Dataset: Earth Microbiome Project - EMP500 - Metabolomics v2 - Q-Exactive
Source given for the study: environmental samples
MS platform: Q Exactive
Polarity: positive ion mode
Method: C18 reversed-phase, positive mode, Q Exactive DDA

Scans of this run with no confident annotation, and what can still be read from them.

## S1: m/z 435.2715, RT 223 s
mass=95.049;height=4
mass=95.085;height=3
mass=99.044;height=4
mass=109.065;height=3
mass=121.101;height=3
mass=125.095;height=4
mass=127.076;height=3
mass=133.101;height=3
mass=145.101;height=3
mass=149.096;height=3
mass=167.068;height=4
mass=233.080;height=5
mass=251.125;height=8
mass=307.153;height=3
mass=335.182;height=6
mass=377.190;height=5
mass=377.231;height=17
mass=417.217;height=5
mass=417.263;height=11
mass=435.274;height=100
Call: Low-mass fragments fit 149.096 C10H13O+, 145.101 C11H13+, 133.101 C10H13+, 121.101 C9H13+, 109.065 C7H9O+, 99.044 C5H7O2+, 95.085 C7H11+, 95.049 C6H7O+.

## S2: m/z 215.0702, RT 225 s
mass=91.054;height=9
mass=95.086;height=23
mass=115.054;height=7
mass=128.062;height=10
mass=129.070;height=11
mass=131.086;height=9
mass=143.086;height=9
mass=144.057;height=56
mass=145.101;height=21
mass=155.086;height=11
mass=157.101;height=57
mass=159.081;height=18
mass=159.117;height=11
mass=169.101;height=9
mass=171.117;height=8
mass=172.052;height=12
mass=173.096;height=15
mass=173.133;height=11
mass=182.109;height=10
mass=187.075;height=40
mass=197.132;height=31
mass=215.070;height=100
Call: Tentative composition C13H11O3+.

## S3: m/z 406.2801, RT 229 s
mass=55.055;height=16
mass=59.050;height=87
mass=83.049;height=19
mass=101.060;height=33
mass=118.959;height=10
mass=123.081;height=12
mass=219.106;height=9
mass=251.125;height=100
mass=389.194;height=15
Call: Low-mass fragments fit 123.081 C8H11O+, 101.060 C5H9O2+, 83.049 C5H7O+, 59.050 C3H7O+.

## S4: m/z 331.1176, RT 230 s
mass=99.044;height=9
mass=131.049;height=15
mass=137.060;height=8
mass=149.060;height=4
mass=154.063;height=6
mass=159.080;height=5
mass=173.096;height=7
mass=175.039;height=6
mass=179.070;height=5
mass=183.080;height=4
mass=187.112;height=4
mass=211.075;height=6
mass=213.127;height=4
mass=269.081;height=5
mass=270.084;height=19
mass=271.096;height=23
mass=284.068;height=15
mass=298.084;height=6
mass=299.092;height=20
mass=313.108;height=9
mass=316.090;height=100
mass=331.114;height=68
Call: Losses from the precursor: CH4O to 299.092, C2H4O2 to 271.096. Low-mass fragments fit 137.060 C8H9O2+, 99.044 C5H7O2+.

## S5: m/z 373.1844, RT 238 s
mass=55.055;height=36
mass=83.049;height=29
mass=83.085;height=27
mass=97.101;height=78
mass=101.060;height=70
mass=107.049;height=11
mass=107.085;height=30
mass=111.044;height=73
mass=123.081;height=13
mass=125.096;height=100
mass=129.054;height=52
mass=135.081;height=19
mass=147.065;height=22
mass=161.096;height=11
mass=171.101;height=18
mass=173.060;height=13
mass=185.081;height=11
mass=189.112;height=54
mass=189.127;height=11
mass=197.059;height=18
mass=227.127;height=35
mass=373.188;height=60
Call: Losses from the precursor: C6H10O4 to 227.127. Low-mass fragments fit 171.101 C9H15O3+, 147.065 C6H11O4+, 135.081 C9H11O+, 129.054 C6H9O3+, 125.096 C8H13O+, 123.081 C8H11O+, 111.044 C6H7O2+, 107.085 C8H11+, 107.049 C7H7O+, 101.060 C5H9O2+, 97.101 C7H13+, 83.085 C6H11+, 83.049 C5H7O+, 55.055 C4H7+. Ranked ion formulas (unconfirmed): C18H29O8+ 0.44.

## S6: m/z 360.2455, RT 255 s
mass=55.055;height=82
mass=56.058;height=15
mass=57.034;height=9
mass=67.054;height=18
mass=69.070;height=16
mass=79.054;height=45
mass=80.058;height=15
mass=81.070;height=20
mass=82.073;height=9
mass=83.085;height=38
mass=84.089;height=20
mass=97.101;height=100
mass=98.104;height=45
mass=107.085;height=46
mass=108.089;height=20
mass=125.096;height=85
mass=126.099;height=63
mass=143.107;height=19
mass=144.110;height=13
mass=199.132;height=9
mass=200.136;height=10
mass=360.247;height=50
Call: Low-mass fragments fit 143.107 C8H15O2+, 125.096 C8H13O+, 107.085 C8H11+, 97.101 C7H13+, 83.085 C6H11+, 81.070 C6H9+, 79.054 C6H7+, 69.070 C5H9+, 67.054 C5H7+, 57.034 C3H5O+, 55.055 C4H7+.

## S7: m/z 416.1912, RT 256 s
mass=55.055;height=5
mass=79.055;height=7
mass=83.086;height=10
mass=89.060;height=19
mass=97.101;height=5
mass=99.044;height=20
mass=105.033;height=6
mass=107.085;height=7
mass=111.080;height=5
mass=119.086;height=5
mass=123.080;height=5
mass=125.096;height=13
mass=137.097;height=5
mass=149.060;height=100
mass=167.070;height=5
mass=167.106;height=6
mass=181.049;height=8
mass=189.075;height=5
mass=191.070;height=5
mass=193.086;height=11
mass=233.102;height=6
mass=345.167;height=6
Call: Likely formula C19H26O9 ([M+NH4]+, ion C19H30NO9+).
Chance of each structure for C19H26O9 [M+NH4]+: O=C(CCC(=O)OCCOCCOC(=O)c1ccccc1)OCCOCCO (in silico) 11%; none of these 89%
Fragment ions: 55.055: C4H7+; 79.055: C6H7+; 83.086: C6H11+; 89.060: C4H9O2+; 97.101: C7H13+; 99.044: C5H7O2+; 105.033: C7H5O+; 107.085: C8H11+; 111.080: C7H11O+; 119.086: C9H11+; 123.080: C8H11O+; 125.096: C8H13O+; 149.060: C9H9O2+; 167.070: C9H11O3+; 167.106: C10H15O2+; 181.049: C9H9O4+; 189.075: C8H13O5+; 191.070: C11H11O3+; 193.086: C11H13O3+; 233.102: C10H17O6+ loss of C9H13NO3

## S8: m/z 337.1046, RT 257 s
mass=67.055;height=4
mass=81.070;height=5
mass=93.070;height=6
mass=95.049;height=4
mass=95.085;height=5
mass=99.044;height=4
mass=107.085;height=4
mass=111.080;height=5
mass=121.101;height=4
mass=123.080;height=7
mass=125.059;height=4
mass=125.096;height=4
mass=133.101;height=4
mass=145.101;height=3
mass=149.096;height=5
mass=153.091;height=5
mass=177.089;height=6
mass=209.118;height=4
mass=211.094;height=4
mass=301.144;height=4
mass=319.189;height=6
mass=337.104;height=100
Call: Tentative composition C18H18NaO5+.
Fragment ions: 67.055: C5H7+; 81.070: C6H9+; 93.070: C7H9+; 95.049: C6H7O+; 95.085: C7H11+; 99.044: C5H7O2+; 107.085: C8H11+; 111.080: C7H11O+; 121.101: C9H13+; 123.080: C8H11O+; 125.059: C7H9O2+; 125.096: C8H13O+; 133.101: C10H13+; 145.101: C11H13+ loss of C7H5NaO5; 149.096: C10H13O+ loss of C8H5NaO4; 153.091: C9H13O2+ loss of C9H5NaO3; 337.104: precursor
